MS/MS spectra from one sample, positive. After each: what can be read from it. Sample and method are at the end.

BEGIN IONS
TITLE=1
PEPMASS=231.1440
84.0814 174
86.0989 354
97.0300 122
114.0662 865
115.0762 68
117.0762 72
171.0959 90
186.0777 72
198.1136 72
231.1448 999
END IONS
Ion formula probably C9H19N4O3+. The call may need more than this one scan. (p = 0.55). Elutes at 47 s.
Ranked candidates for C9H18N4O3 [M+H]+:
CC(C)C(NC(=O)CN(C)C(=N)N)C(=O)O: 21%
CC(NC(=N)N)C(=O)NC(C(=O)O)C(C)C (in silico): 4%
not listed: 75%
Annotated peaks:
84.0814: C5H10N+
114.0662: C4H8N3O+
115.0762: C6H11O2+
231.1448: precursor

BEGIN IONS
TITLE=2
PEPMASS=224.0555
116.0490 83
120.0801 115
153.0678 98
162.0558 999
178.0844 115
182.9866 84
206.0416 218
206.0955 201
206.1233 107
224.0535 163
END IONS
Ion C10H10NO5+, likely [M+H]+ of C10H9NO5; structure open. (p = 0.79). Elutes at 46 s.
Annotated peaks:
116.0490: C8H6N+
162.0558: C9H8NO2+ loss of CH2O3
224.0535: precursor

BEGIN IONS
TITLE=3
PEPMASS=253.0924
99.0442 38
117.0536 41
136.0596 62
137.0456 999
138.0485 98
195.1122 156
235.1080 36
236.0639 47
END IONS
[M+H]+ of C10H12N4O4; a weak lead is Deoxyinosine, O=c1[nH]cnc2c1ncn2C1CC(O)C(CO)O1 or something close to it. (p = 0.62). Elutes at 43 s.
Ranked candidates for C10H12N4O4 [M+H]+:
Deoxyinosine, O=c1[nH]cnc2c1ncn2C1CC(O)C(CO)O1: 16%
not listed: 84%
Annotated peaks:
137.0456: C5H5N4O+

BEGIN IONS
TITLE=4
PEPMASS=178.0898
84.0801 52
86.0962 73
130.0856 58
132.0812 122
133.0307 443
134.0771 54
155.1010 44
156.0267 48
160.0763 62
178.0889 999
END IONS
Ion formula C7H16NO2S+; adduct and structure open. Elutes at 32 s.

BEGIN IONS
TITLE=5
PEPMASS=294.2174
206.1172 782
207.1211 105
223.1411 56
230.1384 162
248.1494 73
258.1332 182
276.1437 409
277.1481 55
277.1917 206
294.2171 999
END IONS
Ion C16H28N3O2+, likely [M+H]+ of C16H27N3O2; structure open. A better scan would help confirm this. (p = 0.78). Elutes at 35 s.
Annotated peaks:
206.1172: C12H16NO2+ loss of C4H12N2
277.1917: C16H25N2O2+ loss of NH3
294.2171: precursor

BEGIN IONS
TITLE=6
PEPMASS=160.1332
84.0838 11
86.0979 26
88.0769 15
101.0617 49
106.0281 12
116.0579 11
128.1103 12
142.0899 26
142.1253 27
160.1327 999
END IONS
Ion formula C8H18NO2+; adduct and structure open. Elutes at 21 s.

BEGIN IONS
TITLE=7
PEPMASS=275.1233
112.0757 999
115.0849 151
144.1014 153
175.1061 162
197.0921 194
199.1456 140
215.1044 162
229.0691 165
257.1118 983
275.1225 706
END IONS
Ion C11H19N2O6+, likely [M+H]+ of C11H18N2O6; structure open. Class: Carboxylic acids and derivatives. A better scan would help confirm this. (p = 0.90). Elutes at 40 s.
Ranked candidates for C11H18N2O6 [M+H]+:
CC(=O)NCCCC(NC(=O)CCC(=O)O)C(=O)O (in silico): 14%
CC(=O)NC(CCCNC(=O)CCC(=O)O)C(=O)O (in silico): 5%
not listed: 81%
Annotated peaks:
112.0757: C6H10NO+
144.1014: C7H14NO2+
197.0921: C9H13N2O3+ loss of C2H6O3
215.1044: C9H15N2O4+ loss of C2H4O2
257.1118: C11H17N2O5+ loss of H2O
275.1225: precursor

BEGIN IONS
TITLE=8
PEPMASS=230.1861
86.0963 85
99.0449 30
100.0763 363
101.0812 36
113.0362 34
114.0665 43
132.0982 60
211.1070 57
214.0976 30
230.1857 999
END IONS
Ion formula probably C11H24N3O2+. A better scan would help confirm this. (p = 0.73). Elutes at 28 s.
Annotated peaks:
86.0963: C5H12N+
99.0449: C5H7O2+
100.0763: C5H10NO+
114.0665: C4H8N3O+
230.1857: precursor

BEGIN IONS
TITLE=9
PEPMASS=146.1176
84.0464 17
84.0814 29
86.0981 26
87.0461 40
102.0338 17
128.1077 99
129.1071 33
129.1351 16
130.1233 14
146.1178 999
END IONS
Ion formula C7H16NO2+; adduct and structure open. A better scan would help confirm this. Elutes at 19 s.

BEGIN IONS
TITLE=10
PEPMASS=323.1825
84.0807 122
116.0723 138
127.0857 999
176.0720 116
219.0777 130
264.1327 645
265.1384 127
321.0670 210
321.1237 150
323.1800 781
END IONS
By mass alone: 84.0807 C5H10N+. No confident formula. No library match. Elutes at 39 s.

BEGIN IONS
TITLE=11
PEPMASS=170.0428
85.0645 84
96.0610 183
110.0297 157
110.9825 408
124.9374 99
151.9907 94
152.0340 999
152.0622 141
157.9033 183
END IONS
Ion formula C5H9NNaO4+; adduct and structure open. Another ion of the same compound would help confirm this. Elutes at 17 s.

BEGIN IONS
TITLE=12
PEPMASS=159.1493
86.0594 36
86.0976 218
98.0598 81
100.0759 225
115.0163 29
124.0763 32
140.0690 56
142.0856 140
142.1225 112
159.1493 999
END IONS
Ion C8H19N2O+, likely [M+H]+ of C8H18N2O; structure open. Elutes at 31 s.

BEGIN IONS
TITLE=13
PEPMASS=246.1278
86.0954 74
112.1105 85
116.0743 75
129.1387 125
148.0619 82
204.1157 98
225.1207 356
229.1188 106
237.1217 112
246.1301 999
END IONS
By mass alone: 129.1387 C7H17N2+, 86.0954 C5H12N+. No confident formula. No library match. Elutes at 32 s.

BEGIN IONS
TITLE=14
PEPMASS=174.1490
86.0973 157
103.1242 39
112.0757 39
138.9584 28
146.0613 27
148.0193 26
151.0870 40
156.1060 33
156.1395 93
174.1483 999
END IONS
Ion C9H20NO2+, likely [M+H]+ of C9H19NO2; structure open. Elutes at 40 s.

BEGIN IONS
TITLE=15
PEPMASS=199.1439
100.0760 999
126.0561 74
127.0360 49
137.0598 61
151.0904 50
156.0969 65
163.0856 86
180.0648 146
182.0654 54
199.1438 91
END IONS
Ion formula probably C10H19N2O2+. (p = 0.63). Elutes at 42 s.
Annotated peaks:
100.0760: C5H10NO+ loss of C5H9NO
126.0561: C6H8NO2+ loss of C4H11N
199.1438: precursor

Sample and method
Source: Mus musculus
Instrument: maXis
Preparation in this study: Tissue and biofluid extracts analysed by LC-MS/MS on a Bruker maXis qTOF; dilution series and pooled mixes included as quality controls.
Treatment: saline, Streptococcus
Material: cecum
Data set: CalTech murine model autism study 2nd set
